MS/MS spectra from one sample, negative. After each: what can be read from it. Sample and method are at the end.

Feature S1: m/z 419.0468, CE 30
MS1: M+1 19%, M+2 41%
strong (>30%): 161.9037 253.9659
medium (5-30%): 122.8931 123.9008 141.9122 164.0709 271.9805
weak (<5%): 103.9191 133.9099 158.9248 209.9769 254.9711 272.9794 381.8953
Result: Likely inorganic or metal-containing ion. Estimated probability 0.80. Retention 3.8 min.

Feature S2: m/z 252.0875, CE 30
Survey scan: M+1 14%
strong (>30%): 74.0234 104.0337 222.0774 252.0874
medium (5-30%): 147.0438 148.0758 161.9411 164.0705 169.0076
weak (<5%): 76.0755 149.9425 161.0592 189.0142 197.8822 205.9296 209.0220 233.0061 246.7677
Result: Formula: undetermined. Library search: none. Retention 7.2 min.

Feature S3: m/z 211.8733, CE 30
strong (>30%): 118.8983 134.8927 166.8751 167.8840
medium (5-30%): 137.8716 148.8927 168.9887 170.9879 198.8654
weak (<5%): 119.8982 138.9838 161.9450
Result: Likely inorganic or metal-containing ion. Estimated probability 0.80. Retention 4.1 min.

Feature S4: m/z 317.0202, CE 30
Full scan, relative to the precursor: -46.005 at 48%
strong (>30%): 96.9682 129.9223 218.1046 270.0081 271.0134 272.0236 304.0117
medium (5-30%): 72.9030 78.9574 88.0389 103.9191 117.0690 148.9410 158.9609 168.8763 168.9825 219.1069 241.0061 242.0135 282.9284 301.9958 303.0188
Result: Neutral losses: CH2O2 to 271.0134. Formula: undetermined. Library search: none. Retention 4.6 min.

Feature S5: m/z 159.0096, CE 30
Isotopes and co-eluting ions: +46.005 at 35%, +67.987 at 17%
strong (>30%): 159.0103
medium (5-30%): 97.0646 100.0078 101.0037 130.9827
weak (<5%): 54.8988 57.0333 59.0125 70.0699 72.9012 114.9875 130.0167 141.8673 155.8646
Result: Formula: undetermined. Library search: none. Retention 4.0 min.

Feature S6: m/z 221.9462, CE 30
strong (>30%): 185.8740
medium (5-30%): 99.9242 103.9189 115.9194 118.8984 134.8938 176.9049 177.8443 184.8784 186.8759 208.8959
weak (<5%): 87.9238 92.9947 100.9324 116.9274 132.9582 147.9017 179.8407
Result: Likely inorganic or metal-containing ion. Estimated probability 0.80. Retention 4.7 min.

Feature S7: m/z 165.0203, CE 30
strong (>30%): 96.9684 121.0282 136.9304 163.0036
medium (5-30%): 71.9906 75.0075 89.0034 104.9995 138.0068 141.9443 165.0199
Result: Best ion formula, uncertain: C8H5O4-. This spectrum alone may not be enough to confirm it. Retention 4.8 min.

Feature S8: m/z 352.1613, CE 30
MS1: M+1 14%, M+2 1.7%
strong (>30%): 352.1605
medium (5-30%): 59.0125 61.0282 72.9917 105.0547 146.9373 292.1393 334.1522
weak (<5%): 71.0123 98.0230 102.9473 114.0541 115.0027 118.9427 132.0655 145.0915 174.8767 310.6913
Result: Formula: undetermined. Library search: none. Retention 6.1 min.

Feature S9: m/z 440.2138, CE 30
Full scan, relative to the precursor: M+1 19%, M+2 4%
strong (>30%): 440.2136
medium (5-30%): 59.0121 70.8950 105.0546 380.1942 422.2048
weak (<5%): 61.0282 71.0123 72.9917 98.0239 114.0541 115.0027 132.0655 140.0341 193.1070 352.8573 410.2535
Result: Formula: undetermined. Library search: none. Retention 7.2 min.

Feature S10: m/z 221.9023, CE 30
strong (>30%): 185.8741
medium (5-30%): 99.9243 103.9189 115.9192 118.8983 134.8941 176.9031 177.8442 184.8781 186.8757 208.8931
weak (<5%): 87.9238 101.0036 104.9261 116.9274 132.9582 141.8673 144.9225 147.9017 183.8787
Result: Likely inorganic or metal-containing ion. Estimated probability 0.80. Retention 4.2 min.

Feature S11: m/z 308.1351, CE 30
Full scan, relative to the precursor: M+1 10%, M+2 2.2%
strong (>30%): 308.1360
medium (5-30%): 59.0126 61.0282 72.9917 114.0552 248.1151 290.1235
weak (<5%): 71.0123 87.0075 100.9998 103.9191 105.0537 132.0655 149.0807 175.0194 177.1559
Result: Neutral losses: C8H13NO5 to 105.0537. Formula: undetermined. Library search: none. Retention 5.4 min.

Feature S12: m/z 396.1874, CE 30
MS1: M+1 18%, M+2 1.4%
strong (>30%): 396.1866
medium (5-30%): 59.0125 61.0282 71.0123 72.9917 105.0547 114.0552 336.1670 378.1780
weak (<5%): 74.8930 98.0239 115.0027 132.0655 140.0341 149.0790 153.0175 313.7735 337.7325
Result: Formula: undetermined. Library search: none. Retention 6.7 min.

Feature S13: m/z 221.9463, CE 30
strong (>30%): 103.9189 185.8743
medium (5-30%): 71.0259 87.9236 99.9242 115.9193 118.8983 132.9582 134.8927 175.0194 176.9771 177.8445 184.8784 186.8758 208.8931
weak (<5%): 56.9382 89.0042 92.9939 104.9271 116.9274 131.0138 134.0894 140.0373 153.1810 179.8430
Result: Likely inorganic or metal-containing ion. Estimated probability 0.80. Retention 5.8 min.

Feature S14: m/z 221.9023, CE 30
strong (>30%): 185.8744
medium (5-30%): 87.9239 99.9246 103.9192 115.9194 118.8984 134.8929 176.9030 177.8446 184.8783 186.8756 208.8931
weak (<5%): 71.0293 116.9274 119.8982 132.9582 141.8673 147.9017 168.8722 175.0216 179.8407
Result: Likely inorganic or metal-containing ion. Estimated probability 0.80. Retention 4.7 min.

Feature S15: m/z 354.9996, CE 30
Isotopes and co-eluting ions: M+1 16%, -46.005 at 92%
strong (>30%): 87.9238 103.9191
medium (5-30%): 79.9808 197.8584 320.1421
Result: Likely inorganic or metal-containing ion. Estimated probability 0.65. Retention 3.8 min.

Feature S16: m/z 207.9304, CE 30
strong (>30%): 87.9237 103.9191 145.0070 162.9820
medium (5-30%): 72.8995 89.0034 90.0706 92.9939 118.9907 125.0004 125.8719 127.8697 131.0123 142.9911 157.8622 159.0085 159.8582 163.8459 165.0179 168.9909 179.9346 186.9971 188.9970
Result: Likely inorganic or metal-containing ion. Estimated probability 0.80. Retention 7.0 min.

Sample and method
Source: Homo sapiens
Mass spectrometer: Agilent 6545 QTOF
Study design: Metabolomic profiling of triple-negative breast cancer MDA-MB-231 cells with or without knockdown of the histone demethylase KDM2B. Control (empty vector) and shKDM2B cells were compared, with four biological replicates each, in positive and negative ionization modes.
Material: breast cancer cells
Genotype: KDM2B knockdown (shKDM2B)
Strain: MDA-MB-231
Extract: 80% methanol
Run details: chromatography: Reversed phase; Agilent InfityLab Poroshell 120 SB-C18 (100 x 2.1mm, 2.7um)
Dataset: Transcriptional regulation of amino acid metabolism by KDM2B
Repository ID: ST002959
